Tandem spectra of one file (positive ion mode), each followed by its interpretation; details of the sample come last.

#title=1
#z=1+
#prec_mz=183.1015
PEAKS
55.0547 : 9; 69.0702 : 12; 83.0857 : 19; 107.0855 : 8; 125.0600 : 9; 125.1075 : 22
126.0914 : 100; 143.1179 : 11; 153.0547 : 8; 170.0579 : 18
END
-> Tentative composition C10H15O3+. A better scan would help confirm this. Some main peaks are unassigned, so the spectrum may be mixed. Observed at 0.4 min.

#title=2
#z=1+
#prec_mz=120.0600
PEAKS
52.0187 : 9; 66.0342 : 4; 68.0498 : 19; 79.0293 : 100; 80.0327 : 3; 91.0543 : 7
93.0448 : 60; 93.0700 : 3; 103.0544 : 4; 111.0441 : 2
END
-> No annotation. Observed at 0.4 min.

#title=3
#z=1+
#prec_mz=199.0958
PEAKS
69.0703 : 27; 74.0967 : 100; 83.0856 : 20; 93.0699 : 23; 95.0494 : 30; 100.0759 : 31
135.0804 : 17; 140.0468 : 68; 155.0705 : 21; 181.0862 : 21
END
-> C10H15O4+; most likely C10H14O4 as [M+H]+. No structure assigned. Observed at 0.5 min.
Peaks:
  69.0703 C5H9+
  83.0856 C6H11+
  93.0699 C7H9+
  95.0494 C6H7O+
  135.0804 C9H11O+ (loss of CH2O2 + H2O)
  140.0468 C7H8O3+•
  155.0705 C8H11O3+ (loss of C2H4O)
  181.0862 C10H13O3+ (loss of H2O)

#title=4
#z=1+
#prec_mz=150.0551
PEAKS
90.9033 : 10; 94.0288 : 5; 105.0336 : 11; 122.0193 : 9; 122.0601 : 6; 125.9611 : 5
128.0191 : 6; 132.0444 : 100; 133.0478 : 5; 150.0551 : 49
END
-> C8H8NO2+; most likely C8H7NO2 as [M+H]+. No structure assigned. Observed at 0.6 min.
Peaks:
  94.0288 C5H4NO+ (loss of C3H4O)
  105.0336 C7H5O+ (loss of CH3NO)
  122.0601 C7H8NO+ (loss of CO)
  132.0444 C8H6NO+ (loss of H2O)
  150.0551 precursor

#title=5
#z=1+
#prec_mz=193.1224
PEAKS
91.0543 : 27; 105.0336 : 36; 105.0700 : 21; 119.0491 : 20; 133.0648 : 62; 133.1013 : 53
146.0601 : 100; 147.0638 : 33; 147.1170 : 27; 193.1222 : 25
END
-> The ion is C12H17O2+. Observed at 0.5 min.
Peaks:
  91.0543 C7H7+
  105.0336 C7H5O+ (loss of C5H12O)
  105.0700 C8H9+ (loss of C4H8O2)
  119.0491 C8H7O+ (loss of C4H10O)
  133.0648 C9H9O+ (loss of C3H8O)
  133.1013 C10H13+ (loss of C2H4O2)
  147.1170 C11H15+ (loss of CH2O2)
  193.1222 precursor
Ranked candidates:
  Jasmonic acid, CCC=CCC1C(=O)CCC1CC(=O)O as [M+H-H2O]+ 0.27
  CC1(C)C2CC=C(C=CC(=O)O)C1C2 as [M+H]+ 0.08
  something else 0.65

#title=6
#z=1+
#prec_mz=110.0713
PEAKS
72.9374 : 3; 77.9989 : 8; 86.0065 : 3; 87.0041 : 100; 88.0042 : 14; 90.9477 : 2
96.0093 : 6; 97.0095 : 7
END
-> The ion is C5H8N3+. A better scan would help confirm this. Some main peaks are unassigned, so the spectrum may be mixed. Observed at 0.5 min.

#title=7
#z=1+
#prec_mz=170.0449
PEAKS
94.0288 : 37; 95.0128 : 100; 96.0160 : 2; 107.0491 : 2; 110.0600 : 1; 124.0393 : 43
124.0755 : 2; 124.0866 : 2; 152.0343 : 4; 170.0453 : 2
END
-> Likely N-(2-furoyl)glycine, O=C(O)CNC(=O)c1ccco1 (C7H7NO4, [M+H]+). Likely class: Carboxylic acids and derivatives. Observed at 0.6 min.
Peaks:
  94.0288 C5H4NO+ (loss of C2H4O3)
  95.0128 C5H3O2+ (*C(=O)c1ccco1)
  124.0393 C6H6NO2+ (loss of CH2O2)
  152.0343 C7H6NO3+ (loss of H2O)
  170.0453 precursor
Ranked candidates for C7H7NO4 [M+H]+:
  N-(2-furoyl)glycine, O=C(O)CNC(=O)c1ccco1 0.81
  something else 0.19

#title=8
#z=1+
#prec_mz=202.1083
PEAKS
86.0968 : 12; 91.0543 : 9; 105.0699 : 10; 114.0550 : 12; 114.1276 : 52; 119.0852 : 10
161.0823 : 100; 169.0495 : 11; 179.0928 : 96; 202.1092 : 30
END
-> The ion is C10H12N5+. A better scan would help confirm this. Some main peaks are unassigned, so the spectrum may be mixed. Observed at 0.5 min.

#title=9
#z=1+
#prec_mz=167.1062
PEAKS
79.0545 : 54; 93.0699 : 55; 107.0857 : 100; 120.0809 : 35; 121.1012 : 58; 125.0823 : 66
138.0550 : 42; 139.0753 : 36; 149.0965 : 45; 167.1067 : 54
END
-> Precursor loses H2O to 149.0965, C2H4 to 139.0753, CH2O2 to 121.1012, C2H4O2 to 107.0857. Low-mass fragments fit 149.0965 C10H13O+, 121.1012 C9H13+, 120.0809 C8H10N+, 107.0857 C8H11+, 93.0699 C7H9+, 79.0545 C6H7+. Observed at 0.5 min.

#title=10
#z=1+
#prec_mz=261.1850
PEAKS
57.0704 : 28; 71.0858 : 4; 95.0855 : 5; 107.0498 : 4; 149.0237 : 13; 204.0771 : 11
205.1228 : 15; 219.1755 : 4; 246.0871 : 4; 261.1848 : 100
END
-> The ion is C17H25O2+. A better scan would help confirm this. Observed at 0.5 min.
Peaks:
  57.0704 C4H9+
  71.0858 C5H11+
  95.0855 C7H11+
  107.0498 C7H7O+
  205.1228 C13H17O2+ (loss of C4H8)
  219.1755 C15H23O+ (loss of C2H2O)
  261.1848 precursor

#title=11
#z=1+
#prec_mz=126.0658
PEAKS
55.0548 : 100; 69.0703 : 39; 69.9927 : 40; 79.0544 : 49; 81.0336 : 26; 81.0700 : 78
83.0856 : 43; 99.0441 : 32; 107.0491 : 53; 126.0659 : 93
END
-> The ion is C5H8N3O+. A better scan would help confirm this. Observed at 0.4 min.

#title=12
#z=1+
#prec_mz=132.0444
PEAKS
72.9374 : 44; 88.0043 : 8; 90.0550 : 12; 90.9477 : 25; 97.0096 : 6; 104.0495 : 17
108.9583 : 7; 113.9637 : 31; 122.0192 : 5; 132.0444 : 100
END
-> The ion is C8H6NO+. Another ion of the same compound would help confirm this. Observed at 0.6 min.

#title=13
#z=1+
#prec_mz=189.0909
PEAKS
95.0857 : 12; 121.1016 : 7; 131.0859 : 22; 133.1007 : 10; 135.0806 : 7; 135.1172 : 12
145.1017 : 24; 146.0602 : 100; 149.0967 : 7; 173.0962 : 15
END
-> Precursor loses CO2 to 145.1017. Low-mass fragments fit 149.0967 C10H13O+, 145.1017 C11H13+, 135.0806 C9H11O+, 133.1007 C10H13+, 131.0859 C10H11+, 121.1016 C9H13+, 95.0857 C7H11+. Observed at 0.4 min.

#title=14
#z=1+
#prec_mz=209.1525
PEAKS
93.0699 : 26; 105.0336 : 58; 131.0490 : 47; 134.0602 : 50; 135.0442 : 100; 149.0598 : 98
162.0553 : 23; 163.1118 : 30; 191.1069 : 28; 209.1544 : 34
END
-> The ion is C13H21O2+. A better scan would help confirm this. Some main peaks are unassigned, so the spectrum may be mixed. Observed at 0.5 min.

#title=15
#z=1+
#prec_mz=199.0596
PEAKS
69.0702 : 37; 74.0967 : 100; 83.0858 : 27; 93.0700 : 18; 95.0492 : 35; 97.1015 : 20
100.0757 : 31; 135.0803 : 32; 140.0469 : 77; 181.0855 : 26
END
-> C9H11O5+; most likely C9H10O5 as [M+H]+. No structure assigned. Likely class: Benzene and substituted derivatives. Observed at 0.5 min.
Peaks:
  69.0702 C5H9+
  83.0858 C6H11+
  93.0700 C7H9+
  95.0492 C6H7O+
  140.0469 C7H8O3+•
Ranked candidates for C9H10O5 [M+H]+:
  Syringic acid, COc1cc(C(=O)O)cc(OC)c1O 0.23
  3-Hydroxy-4,5-dimethoxybenzoic acid, COc1cc(C(=O)O)cc(O)c1OC 0.16
  something else 0.61

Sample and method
Source: Homo sapiens
Acquired on: Q Exactive
Study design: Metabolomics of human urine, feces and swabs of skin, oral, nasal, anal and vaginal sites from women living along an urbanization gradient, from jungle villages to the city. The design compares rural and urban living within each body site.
Sample: material: urine; method: C18 positive ESI, Q Exactive; clinical group: healthy; extract: methanol
Dataset: Amerindians UrbanizationGradient
